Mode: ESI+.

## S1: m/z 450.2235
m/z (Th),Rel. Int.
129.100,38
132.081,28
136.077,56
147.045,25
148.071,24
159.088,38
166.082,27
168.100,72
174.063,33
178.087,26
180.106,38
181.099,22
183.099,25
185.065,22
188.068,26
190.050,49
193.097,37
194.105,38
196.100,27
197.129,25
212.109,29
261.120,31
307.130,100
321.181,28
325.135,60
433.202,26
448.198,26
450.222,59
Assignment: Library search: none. Formula: undetermined. Precursor loses C5H7NO3 to 321.181. Low-mass fragments fit 132.081 C9H10N+. RT = 4.2 min

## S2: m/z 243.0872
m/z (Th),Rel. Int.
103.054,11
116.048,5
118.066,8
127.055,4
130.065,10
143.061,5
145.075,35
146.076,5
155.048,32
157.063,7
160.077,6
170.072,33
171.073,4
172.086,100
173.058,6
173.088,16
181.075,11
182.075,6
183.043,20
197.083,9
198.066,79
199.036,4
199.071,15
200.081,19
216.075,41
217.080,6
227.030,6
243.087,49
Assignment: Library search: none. Formula: undetermined. Precursor loses HCN to 216.075, HNCO to 200.081, CH3NO to 198.066. Low-mass fragments fit 143.061 C9H7N2+, 118.066 C8H8N+. RT = 4.4 min

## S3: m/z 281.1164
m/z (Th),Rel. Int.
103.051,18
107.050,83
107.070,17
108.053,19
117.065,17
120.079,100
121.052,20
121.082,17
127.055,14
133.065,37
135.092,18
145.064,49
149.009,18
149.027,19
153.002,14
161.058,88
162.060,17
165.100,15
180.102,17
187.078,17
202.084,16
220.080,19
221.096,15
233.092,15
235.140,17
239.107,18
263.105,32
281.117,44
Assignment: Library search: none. Formula: undetermined. Precursor loses H2O to 263.105. Low-mass fragments fit 135.092 C8H11N2+, 127.055 C10H7+, 107.070 C4H11O3+, 107.050 C7H7O+. RT = 4.5 min

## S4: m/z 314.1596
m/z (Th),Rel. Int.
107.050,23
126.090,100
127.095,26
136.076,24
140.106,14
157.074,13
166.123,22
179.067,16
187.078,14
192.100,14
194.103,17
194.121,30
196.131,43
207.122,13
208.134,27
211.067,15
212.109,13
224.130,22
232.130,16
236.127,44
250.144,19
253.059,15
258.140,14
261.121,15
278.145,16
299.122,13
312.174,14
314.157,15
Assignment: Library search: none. Formula: undetermined. Low-mass fragments fit 107.050 C7H7O+. RT = 4.5 min

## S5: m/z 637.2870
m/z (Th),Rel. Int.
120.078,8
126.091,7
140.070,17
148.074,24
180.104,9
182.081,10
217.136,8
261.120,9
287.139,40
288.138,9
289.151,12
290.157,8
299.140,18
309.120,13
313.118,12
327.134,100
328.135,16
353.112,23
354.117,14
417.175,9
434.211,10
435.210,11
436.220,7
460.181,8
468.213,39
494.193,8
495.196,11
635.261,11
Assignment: Ion C33H41N4O9+, likely [M+H]+ of C33H40N4O9; structure open. RT = 4.5 min.
Peak assignments: 120.078: C3H10N3O2+; 140.070: C5H8N4O+•; 180.104: C10H14NO2+; 261.120: C9H17N4O5+; 289.151: C11H21N4O5+; 290.157: C20H20NO+; 299.140: C17H19N2O3+; 353.112: C14H17N4O7+; 354.117: C23H16NO3+; 434.211: C25H28N3O4+; 435.210: C17H31N4O9+; 494.193: C26H28N3O7+; 495.196: C30H27N2O5+

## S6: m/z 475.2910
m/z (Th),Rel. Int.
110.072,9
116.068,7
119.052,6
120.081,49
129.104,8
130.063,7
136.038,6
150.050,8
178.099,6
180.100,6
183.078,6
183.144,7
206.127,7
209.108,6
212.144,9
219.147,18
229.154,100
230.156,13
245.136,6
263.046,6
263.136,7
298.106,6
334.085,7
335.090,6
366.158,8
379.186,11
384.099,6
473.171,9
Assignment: Ion formula probably C25H39N4O5+. This scan alone may not settle the call. RT = 4.6 min

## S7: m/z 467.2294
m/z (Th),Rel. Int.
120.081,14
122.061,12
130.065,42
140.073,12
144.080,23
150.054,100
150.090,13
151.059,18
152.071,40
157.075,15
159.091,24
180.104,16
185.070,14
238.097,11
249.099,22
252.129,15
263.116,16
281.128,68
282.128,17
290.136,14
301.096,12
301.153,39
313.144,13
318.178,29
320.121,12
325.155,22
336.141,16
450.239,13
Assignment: Ion formula probably C25H31N4O5+. RT = 4.7 min.
Peak assignments: 120.081: C8H10N+; 122.061: C7H8NO+; 130.065: C9H8N+; 152.071: C8H10NO2+; 180.104: C10H14NO2+; 185.070: C8H11NO4+•; 238.097: C14H12N3O+; 249.099: C11H13N4O3+; 252.129: C16H16N2O+•; 263.116: C12H15N4O3+; 281.128: C17H17N2O2+; 282.128: C18H18O3+•; 301.153: C12H21N4O5+; 313.144: C19H21O4+; 320.121: C22H14N3+; 325.155: C19H21N2O3+; 336.141: C24H18NO+

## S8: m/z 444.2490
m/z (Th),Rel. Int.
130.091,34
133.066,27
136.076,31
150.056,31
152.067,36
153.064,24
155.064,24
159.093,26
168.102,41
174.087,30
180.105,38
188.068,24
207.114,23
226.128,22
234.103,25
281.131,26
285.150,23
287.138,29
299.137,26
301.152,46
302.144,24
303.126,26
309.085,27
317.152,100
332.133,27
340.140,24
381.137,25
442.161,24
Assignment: Ion formula probably C24H34N3O5+. This scan alone may not settle the call. RT = 4.7 min.
Peak assignments: 133.066: C9H9O+; 136.076: C8H10NO+; 150.056: C8H8NO2+; 152.067: C3H10N3O4+; 159.093: C10H11N2+; 168.102: C9H14NO2+; 174.087: C6H12N3O3+; 188.068: C6H10N3O4+; 207.114: C11H15N2O2+; 234.103: C15H12N3+; 281.131: C17H17N2O2+; 285.150: C18H21O3+; 303.126: C17H19O5+; 317.152: C17H21N2O4+

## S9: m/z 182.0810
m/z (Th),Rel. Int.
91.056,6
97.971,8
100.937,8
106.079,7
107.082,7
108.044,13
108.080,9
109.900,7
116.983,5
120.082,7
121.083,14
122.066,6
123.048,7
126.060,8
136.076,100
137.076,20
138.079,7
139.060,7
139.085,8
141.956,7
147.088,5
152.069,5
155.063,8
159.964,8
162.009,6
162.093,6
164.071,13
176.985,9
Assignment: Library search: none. Formula: undetermined. Precursor loses CH2O2 to 136.076. Low-mass fragments fit 120.082 C8H10N+, 91.056 C7H7+. RT = 4.7 min

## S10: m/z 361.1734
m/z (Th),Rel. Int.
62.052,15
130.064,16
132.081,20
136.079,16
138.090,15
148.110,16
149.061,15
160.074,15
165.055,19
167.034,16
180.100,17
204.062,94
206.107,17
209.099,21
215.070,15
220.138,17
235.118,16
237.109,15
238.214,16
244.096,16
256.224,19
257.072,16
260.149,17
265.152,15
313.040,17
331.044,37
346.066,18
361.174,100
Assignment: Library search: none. Formula: undetermined. Low-mass fragments fit 132.081 C9H10N+. RT = 4.7 min

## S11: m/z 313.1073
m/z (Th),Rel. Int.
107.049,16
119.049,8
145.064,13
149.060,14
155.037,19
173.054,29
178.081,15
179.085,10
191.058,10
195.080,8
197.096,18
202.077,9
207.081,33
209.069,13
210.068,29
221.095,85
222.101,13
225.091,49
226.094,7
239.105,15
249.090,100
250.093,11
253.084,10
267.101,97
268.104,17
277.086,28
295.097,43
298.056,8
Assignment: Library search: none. Formula: undetermined. Precursor loses H2O to 295.097, 2 H2O to 277.086, CH2O2 to 267.101, CH2O2 + H2O to 249.090. RT = 4.8 min

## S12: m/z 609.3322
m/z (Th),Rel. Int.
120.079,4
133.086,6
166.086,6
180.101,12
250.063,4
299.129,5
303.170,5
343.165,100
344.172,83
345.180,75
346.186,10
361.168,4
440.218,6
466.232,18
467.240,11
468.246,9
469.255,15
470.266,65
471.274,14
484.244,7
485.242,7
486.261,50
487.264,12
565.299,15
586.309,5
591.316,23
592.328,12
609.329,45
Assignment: Ion formula probably C33H45N4O7+. RT = 4.8 min.
Peak assignments: 250.063: C14H8N3O2+; 303.170: C17H23N2O3+; 344.172: C16H26NO7+; 345.180: C14H25N4O6+; 440.218: C24H30N3O5+; 470.266: C26H36N3O5+; 471.274: C28H39O6+; 484.244: C26H34N3O6+; 485.242: C25H33N4O6+; 486.261: C26H36N3O6+; 592.328: C33H44N4O6+•; 609.329: precursor

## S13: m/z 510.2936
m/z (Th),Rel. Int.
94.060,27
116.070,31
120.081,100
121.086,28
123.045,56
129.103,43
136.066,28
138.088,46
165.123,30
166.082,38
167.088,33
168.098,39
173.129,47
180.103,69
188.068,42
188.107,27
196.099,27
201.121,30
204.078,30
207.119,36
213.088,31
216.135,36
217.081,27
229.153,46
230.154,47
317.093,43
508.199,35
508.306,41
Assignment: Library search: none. Formula: undetermined. Low-mass fragments fit 165.123 C6H17N2O3+, 120.081 C8H10N+. Commonly read as 120.081 (phenylalanine immonium), though other structures fit. RT = 4.8 min

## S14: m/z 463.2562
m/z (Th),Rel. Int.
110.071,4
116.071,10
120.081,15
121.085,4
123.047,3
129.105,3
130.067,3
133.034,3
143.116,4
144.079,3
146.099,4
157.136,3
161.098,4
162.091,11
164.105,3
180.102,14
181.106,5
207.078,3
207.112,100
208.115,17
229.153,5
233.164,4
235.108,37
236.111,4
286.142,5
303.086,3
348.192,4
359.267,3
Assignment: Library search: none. Formula: undetermined. Low-mass fragments fit 120.081 C8H10N+, 116.071 C5H10NO2+. Commonly read as 120.081 (phenylalanine immonium), though other structures fit. RT = 4.8 min

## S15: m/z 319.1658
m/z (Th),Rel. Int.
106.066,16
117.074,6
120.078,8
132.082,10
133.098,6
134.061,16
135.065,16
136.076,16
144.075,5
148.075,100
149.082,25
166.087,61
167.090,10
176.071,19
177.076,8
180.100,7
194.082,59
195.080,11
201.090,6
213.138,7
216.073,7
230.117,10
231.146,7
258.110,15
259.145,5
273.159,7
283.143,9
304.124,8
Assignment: Ion C17H23N2O4+, likely [M+H]+ of C17H22N2O4; structure open. RT = 4.9 min.
Peak assignments: 106.066: C7H8N+; 132.082: C9H10N+; 133.098: C5H13N2O2+; 134.061: C8H8NO+; 135.065: C5H11O4+; 136.076: C8H10NO+; 149.082: C6H13O4+; 166.087: C9H12NO2+; 176.071: C10H10NO2+; 194.082: C10H12NO3+; 213.138: C14H17N2+; 230.117: C14H16NO2+ (C3H7NO2 lost); 259.145: C15H19N2O2+ (C2H4O2 lost)

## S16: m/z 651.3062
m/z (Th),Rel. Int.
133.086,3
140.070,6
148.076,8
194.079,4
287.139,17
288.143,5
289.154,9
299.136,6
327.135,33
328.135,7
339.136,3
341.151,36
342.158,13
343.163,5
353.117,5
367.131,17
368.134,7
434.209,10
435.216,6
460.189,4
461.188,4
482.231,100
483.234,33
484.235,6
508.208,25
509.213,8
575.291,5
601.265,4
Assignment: Ion C34H43N4O9+, likely [M+H]+ of C34H42N4O9; structure open. RT = 4.9 min.
Peak assignments: 148.076: C9H10NO+; 287.139: C16H19N2O3+; 327.135: C18H19N2O4+; 341.151: C19H21N2O4+; 342.158: C16H24NO7+; 367.131: C20H19N2O5+; 434.209: C25H28N3O4+; 435.216: C22H31N2O7+; 482.231: C26H32N3O6+; 508.208: C27H30N3O7+; 575.291: C32H39N4O6+ (C2H4O3 lost)

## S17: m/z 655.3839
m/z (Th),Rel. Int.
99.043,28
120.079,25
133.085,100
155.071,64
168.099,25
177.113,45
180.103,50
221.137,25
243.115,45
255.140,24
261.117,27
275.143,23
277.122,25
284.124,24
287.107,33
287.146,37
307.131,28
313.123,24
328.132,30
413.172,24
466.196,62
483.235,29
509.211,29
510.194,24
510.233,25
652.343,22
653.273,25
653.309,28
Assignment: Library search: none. Formula: undetermined. RT = 5.0 min

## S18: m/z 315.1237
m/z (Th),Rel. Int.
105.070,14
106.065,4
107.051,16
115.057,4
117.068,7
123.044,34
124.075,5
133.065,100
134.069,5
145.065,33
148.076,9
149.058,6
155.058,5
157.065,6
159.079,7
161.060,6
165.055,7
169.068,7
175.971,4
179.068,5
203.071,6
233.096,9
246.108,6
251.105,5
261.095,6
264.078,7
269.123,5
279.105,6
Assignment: Ion C18H19O5+, likely [M+H]+ of C18H18O5; structure open. Likely class: Furanoid lignans. RT = 5.0 min.
Candidates for C18H18O5 [M+H]+, with the chance of each: 5-Hydroxyenterolactone, O=C1OCC(Cc2cccc(O)c2)C1Cc1cc(O)cc(O)c1: 0.30; 2-Hydroxyenterolactone, O=C1OCC(Cc2cccc(O)c2)C1Cc1cccc(O)c1O: 0.05; 4'-Hydroxyenterolactone, O=C1OCC(Cc2ccc(O)c(O)c2)C1Cc1cccc(O)c1: 0.05; 3-hydroxy-3,4-bis[(3-hydroxyphenyl)methyl]oxolan-2-one, O=C1OCC(Cc2cccc(O)c2)C1(O)Cc1cccc(O)c1: 0.03; 4-Hydroxyenterolactone, O=C1OCC(Cc2cccc(O)c2)C1Cc1ccc(O)c(O)c1: 0.03; none of these: 0.54
Peak assignments: 105.070: C8H9+; 107.051: C7H7O+; 123.044: C7H7O2+; 133.065: C9H9O+; 145.065: C10H9O+; 157.065: C11H9O+; 161.060: C10H9O2+; 165.055: C9H9O3+; 203.071: C12H11O3+; 233.096: C17H13O+ (CH6O4 lost); 279.105: C18H15O3+ (2 H2O lost)

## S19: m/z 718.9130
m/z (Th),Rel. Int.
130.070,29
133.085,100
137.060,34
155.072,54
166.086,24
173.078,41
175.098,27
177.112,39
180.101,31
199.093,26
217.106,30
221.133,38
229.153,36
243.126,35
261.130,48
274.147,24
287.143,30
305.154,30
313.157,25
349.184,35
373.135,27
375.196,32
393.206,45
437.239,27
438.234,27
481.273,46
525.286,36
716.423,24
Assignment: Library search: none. Formula: undetermined. Low-mass fragments fit 155.072 C8H11O3+. RT = 5.0 min

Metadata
Organism or sample type: Homo sapiens
Instrument: maXis
Study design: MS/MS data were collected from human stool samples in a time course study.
Material: stool
Method: maXis instrument, MS/MS
Study: Human Stool Study from Human Stool
Repository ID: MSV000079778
